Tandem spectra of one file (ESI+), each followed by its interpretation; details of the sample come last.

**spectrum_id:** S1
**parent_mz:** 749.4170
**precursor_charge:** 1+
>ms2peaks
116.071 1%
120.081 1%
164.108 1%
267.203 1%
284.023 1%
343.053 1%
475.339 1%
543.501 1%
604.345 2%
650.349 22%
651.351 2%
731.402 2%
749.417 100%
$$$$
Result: Likely formula C33H58N8O10 ([M+Na]+, ion C33H58N8NaO10+). This ion alone may not settle the call. (p = 0.78). RT = 253 s.
Annotated peaks: 116.071 C5H10NO2+; 164.108 C10H14NO+; 749.417 C33H58N8NaO10+ (precursor)

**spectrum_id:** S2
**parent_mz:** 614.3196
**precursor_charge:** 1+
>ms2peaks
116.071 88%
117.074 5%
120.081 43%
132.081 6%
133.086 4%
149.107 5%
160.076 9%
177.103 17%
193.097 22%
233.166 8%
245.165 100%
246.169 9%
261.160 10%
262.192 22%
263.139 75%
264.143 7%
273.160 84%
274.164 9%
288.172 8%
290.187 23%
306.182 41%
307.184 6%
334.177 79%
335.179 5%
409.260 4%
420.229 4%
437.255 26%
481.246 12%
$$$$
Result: Fragments with one fitting formula: 132.081 C9H10N+, 116.071 C5H10NO2+. RT = 257 s

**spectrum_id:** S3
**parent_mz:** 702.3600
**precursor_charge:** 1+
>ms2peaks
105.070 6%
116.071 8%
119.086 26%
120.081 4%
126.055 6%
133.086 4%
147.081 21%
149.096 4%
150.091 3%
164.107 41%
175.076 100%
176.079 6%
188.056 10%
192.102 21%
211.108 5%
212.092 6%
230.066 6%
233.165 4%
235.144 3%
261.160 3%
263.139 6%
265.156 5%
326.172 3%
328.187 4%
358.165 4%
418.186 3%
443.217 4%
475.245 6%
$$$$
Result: Fragments with one fitting formula: 164.107 C10H14NO+, 126.055 C6H8NO2+, 119.086 C9H11+, 116.071 C5H10NO2+, 105.070 C8H9+. Candidate ion formulas, none certain: C36H52N3O11+ (100% of fragment height). RT = 249 s

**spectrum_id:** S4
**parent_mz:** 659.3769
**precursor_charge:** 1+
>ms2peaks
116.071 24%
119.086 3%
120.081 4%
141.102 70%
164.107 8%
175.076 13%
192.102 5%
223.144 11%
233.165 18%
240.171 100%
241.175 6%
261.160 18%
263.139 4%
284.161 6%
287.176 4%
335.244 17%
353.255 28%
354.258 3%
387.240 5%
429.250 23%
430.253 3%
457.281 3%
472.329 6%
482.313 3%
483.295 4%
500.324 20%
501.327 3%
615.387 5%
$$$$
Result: Fragments with one fitting formula: 164.107 C10H14NO+, 141.102 C7H13N2O+, 116.071 C5H10NO2+. Candidate ion formulas, none certain: C33H51N6O8+ (97% of fragment height). RT = 241 s

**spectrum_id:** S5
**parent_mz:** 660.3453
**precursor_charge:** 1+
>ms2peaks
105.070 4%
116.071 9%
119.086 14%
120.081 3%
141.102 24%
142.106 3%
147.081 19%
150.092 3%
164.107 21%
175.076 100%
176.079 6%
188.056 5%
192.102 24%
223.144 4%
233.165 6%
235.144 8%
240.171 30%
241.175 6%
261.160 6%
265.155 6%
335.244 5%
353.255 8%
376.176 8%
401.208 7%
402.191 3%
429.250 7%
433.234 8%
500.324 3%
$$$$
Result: Fragments with one fitting formula: 164.107 C10H14NO+, 141.102 C7H13N2O+, 119.086 C9H11+, 116.071 C5H10NO2+. RT = 248 s

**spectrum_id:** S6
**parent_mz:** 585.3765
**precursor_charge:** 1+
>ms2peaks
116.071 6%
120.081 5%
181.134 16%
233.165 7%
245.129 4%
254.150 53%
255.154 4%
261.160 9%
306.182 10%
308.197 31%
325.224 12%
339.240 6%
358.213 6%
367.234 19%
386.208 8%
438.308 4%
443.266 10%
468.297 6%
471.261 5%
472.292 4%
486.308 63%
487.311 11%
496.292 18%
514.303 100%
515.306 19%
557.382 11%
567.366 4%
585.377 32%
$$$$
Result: Likely formula C31H48N6O5 ([M+H]+, ion C31H49N6O5+). (p = 0.86). RT = 251 s.
Annotated peaks: 116.071 C5H10NO2+; 181.134 C10H17N2O+; 233.165 C14H21N2O+; 245.129 C14H17N2O2+; 254.150 C12H20N3O3+; 261.160 C15H21N2O2+; 306.182 C16H24N3O3+; 308.197 C16H26N3O3+; 325.224 C16H29N4O3+; 339.240 C17H31N4O3+; 358.213 C20H28N3O3+; 367.234 C18H31N4O4+; 386.208 C21H28N3O4+; 443.266 C24H35N4O4+; 468.297 C26H38N5O3+; 471.261 C25H35N4O5+; 472.292 C25H38N5O4+; 486.308 C26H40N5O4+; 496.292 C27H38N5O4+; 514.303 C27H40N5O5+; 557.382 C30H49N6O4+; 567.366 C31H47N6O4+; 585.377 C31H49N6O5+ (precursor)

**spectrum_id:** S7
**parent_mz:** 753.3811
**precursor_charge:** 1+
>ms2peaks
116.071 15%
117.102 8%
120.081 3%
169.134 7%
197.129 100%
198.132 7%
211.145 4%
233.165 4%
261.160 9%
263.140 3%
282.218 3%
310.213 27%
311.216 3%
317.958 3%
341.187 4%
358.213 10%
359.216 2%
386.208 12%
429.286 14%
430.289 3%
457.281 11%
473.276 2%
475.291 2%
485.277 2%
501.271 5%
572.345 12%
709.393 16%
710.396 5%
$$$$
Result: Precursor loses CO2 to 709.393. Fragments with one fitting formula: 169.134 C9H17N2O+, 117.102 C5H13N2O+, 116.071 C5H10NO2+. RT = 247 s

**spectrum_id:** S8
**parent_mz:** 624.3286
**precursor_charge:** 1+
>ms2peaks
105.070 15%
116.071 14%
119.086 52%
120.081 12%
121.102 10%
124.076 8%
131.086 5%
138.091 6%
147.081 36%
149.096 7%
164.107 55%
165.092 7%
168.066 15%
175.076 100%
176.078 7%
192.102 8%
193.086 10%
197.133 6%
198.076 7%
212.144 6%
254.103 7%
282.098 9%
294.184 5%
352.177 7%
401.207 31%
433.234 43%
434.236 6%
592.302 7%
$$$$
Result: Fragments with one fitting formula: 168.066 C8H10NO3+, 165.092 C10H13O2+, 164.107 C10H14NO+, 149.096 C10H13O+, 138.091 C8H12NO+, 131.086 C10H11+, 124.076 C7H10NO+, 121.102 C9H13+, 119.086 C9H11+, 116.071 C5H10NO2+, 105.070 C8H9+. Candidate ion formulas, none certain: C34H46N3O8+ (97% of fragment height). RT = 259 s

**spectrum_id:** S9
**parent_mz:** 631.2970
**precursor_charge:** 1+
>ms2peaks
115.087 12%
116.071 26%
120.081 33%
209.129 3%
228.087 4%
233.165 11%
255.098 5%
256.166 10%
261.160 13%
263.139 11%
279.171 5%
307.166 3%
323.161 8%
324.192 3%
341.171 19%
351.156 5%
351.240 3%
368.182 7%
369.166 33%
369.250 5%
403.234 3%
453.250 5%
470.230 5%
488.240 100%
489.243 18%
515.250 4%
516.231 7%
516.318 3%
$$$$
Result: Likely formula C31H42N4O10 ([M+H]+, ion C31H43N4O10+). (p = 0.86). RT = 250 s.
Annotated peaks: 115.087 C5H11N2O+; 116.071 C5H10NO2+; 233.165 C14H21N2O+; 255.098 C11H15N2O5+; 256.166 C12H22N3O3+; 261.160 C15H21N2O2+; 263.139 C14H19N2O3+; 279.171 C15H23N2O3+; 323.161 C16H23N2O5+; 341.171 C16H25N2O6+; 351.156 C17H23N2O6+; 368.182 C17H26N3O6+; 369.166 C17H25N2O7+; 369.250 C18H33N4O4+; 470.230 C25H32N3O6+; 488.240 C25H34N3O7+

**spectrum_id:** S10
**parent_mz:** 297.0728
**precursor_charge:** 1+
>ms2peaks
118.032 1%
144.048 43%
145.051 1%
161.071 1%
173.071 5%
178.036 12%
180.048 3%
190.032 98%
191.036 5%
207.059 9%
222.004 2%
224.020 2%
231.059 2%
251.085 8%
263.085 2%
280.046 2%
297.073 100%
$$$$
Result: Likely OCC1CSC(C2CSC(c3ccccc3O)=N2)N1 (C13H16N2O2S2, [M+H]+). Class: Phenols. (p = 0.78). RT = 238 s.
Candidates for C13H16N2O2S2 [M+H]+, with the chance of each: 0.78 OCC1CSC(C2CSC(c3ccccc3O)=N2)N1; 0.22 other
Annotated peaks: 144.048 C6H10NOS+; 173.071 C10H9N2O+; 178.036 C6H12NOS2+; 190.032 C10H8NOS+; 207.059 C10H11N2OS+; 251.085 C12H15N2O2S+; 297.073 C13H17N2O2S2+ (precursor)

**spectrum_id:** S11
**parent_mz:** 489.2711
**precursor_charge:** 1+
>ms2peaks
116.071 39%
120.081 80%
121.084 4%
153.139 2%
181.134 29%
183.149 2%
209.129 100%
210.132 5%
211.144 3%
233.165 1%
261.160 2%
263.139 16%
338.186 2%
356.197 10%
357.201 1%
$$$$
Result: Best ion formula, uncertain: C25H37N4O6+. This ion alone may not settle the call. (p = 0.80). RT = 242 s.
Annotated peaks: 116.071 C5H10NO2+; 181.134 C10H17N2O+; 209.129 C11H17N2O2+; 263.139 C14H19N2O3+; 356.197 C20H26N3O3+

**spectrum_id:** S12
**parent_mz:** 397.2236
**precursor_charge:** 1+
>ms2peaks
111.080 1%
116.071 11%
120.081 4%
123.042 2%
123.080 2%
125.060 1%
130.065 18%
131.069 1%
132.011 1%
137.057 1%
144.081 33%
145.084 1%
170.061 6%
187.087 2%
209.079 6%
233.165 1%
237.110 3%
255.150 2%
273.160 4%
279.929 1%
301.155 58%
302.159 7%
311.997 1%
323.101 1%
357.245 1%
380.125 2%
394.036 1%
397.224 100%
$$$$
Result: Likely formula C22H28N4O3 ([M+H]+, ion C22H29N4O3+). (p = 0.76). RT = 253 s.
Annotated peaks: 116.071 C5H10NO2+; 130.065 C9H8N+; 144.081 C10H10N+; 170.061 C11H8NO+; 209.079 C9H11N3O3+•; 273.160 C16H21N2O2+; 301.155 C17H21N2O3+; 397.224 C22H29N4O3+ (precursor)

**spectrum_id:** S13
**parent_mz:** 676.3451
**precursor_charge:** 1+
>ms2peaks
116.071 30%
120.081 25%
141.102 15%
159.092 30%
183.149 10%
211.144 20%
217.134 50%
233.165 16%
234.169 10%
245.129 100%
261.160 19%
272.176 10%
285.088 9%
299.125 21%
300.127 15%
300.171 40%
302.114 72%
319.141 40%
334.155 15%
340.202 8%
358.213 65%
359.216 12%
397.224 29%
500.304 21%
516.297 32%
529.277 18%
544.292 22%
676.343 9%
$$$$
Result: Best ion formula, uncertain: C35H46N7O7+. (p = 0.88). RT = 243 s.
Annotated peaks: 116.071 C5H10NO2+; 141.102 C7H13N2O+; 159.092 C10H11N2+; 183.149 C10H19N2O+; 211.144 C11H19N2O2+; 217.134 C13H17N2O+; 233.165 C14H21N2O+; 245.129 C14H17N2O2+; 261.160 C15H21N2O2+; 272.176 C16H22N3O+; 300.171 C17H22N3O2+; 302.114 C15H16N3O4+; 319.141 C15H19N4O4+; 334.155 C20H20N3O2+; 340.202 C20H26N3O2+; 358.213 C20H28N3O3+; 529.277 C26H37N6O6+; 544.292 C31H38N5O4+; 676.343 C35H46N7O7+ (precursor)

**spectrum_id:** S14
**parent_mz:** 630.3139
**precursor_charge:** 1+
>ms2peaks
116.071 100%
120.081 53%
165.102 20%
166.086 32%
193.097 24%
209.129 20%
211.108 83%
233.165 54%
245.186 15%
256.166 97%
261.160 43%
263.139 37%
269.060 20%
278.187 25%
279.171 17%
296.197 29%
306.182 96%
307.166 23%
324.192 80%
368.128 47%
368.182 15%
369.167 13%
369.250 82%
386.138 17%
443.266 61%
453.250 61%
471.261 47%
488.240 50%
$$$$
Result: Best ion formula, uncertain: C31H44N5O9+. (p = 0.56). RT = 243 s.
Annotated peaks: 116.071 C5H10NO2+; 165.102 C9H13N2O+; 166.086 C9H12NO2+; 193.097 C10H13N2O2+; 209.129 C11H17N2O2+; 211.108 C10H15N2O3+; 233.165 C14H21N2O+; 245.186 C12H25N2O3+; 256.166 C12H22N3O3+; 261.160 C15H21N2O2+; 263.139 C14H19N2O3+; 278.187 C15H24N3O2+; 279.171 C15H23N2O3+; 296.197 C15H26N3O3+; 306.182 C16H24N3O3+; 307.166 C16H23N2O4+; 324.192 C16H26N3O4+; 368.182 C17H26N3O6+; 369.167 C17H25N2O7+; 369.250 C18H33N4O4+; 488.240 C25H34N3O7+

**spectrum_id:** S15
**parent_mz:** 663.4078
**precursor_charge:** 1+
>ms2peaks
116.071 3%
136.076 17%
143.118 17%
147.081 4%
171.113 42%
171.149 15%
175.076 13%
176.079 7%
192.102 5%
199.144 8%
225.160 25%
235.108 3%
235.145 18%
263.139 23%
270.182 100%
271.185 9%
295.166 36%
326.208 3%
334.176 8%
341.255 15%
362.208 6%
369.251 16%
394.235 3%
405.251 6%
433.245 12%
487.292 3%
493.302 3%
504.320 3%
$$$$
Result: Fragments with one fitting formula: 171.149 C9H19N2O+, 171.113 C8H15N2O2+, 143.118 C7H15N2O+, 136.076 C8H10NO+. Possible markers: 136.076 (tyrosine immonium). Candidate ion formulas, none certain: C33H55N6O8+ (96% of fragment height). RT = 252 s

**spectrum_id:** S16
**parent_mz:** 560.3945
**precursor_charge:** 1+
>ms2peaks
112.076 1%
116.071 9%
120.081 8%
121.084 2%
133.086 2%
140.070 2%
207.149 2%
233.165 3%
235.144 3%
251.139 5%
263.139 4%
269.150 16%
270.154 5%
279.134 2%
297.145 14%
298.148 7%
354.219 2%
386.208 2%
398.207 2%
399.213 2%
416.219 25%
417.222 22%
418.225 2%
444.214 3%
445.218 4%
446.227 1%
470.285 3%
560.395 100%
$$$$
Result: Fragments with one fitting formula: 140.070 C7H10NO2+, 133.086 C6H13O3+, 116.071 C5H10NO2+, 112.076 C6H10NO+. RT = 247 s

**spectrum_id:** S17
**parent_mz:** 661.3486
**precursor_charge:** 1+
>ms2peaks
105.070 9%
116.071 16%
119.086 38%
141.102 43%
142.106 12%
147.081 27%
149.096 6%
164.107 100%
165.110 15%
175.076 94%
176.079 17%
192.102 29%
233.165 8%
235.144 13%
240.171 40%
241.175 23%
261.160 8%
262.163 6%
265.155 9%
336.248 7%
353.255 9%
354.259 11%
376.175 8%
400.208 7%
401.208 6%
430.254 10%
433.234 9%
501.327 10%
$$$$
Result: Fragments with one fitting formula: 164.107 C10H14NO+, 149.096 C10H13O+, 141.102 C7H13N2O+, 119.086 C9H11+, 116.071 C5H10NO2+, 105.070 C8H9+. Candidate ion formulas, none certain: C30H53N4O10S+ (91% of fragment height). RT = 241 s

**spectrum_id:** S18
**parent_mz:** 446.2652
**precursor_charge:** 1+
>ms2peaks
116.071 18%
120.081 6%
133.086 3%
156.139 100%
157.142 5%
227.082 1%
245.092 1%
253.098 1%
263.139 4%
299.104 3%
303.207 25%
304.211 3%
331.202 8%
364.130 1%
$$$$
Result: Best ion formula, uncertain: C24H36N3O5+. (p = 0.68). RT = 239 s.
Annotated peaks: 116.071 C5H10NO2+; 156.139 C9H18NO+; 303.207 C18H27N2O2+; 331.202 C19H27N2O3+

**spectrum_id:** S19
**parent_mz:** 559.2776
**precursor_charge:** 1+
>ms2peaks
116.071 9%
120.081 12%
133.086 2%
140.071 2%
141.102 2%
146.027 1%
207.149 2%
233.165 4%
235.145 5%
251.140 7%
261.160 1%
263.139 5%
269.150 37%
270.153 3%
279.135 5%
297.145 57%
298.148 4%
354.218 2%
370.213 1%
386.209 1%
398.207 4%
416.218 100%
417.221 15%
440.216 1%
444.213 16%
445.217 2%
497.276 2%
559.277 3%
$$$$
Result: Likely formula C28H38N4O8 ([M+H]+, ion C28H39N4O8+). Class: Carboxylic acids and derivatives. (p = 0.87). RT = 240 s.
Annotated peaks: 116.071 C5H10NO2+; 233.165 C14H21N2O+; 235.145 C13H19N2O2+; 251.140 C13H19N2O3+; 263.139 C14H19N2O3+; 269.150 C13H21N2O4+; 279.135 C14H19N2O4+; 297.145 C14H21N2O5+; 416.218 C22H30N3O5+; 444.213 C23H30N3O6+; 559.277 C28H39N4O8+ (precursor)

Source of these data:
Source: Brevibacillus sp. BC25
Acquired on: Q Exactive
Study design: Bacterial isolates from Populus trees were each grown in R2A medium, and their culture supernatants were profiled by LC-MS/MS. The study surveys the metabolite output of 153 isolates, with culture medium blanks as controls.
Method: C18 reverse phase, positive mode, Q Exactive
Medium: R2A
Strain: Brevibacillus sp. BC25
Extract: methanol-water (1:1)
Material: culture supernatant
Study: Populus trees 153 microbial isolates
Keywords: Populus tree, Plant-microbiome
